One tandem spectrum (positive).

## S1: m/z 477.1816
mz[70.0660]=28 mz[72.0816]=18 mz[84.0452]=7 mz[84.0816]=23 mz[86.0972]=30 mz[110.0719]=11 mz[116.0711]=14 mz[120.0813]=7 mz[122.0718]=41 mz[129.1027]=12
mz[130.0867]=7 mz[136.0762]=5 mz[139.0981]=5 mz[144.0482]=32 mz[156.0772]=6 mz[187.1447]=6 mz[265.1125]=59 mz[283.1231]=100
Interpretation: By mass alone: 122.0718 C6H8N3+, 116.0711 C5H10NO2+, 110.0719 C5H8N3+, 86.0972 C5H12N+, 84.0816 C5H10N+, 84.0452 C4H6NO+, 72.0816 C4H10N+, 70.0660 C4H8N+. No confident formula. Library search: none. Eluted at 516 s.

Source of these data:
Organism: Mus musculus
Mass spectrometer: Q-Exactive
Study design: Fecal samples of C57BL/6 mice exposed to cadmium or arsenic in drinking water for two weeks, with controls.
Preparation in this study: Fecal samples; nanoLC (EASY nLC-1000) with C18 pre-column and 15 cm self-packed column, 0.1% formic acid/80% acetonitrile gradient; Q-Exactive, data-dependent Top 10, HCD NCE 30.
Material: feces
Medium: drinking water
Time: 2 weeks exposure
Method: nanoLC Q-Exactive positive DDA
Strain: C57BL/6
Project: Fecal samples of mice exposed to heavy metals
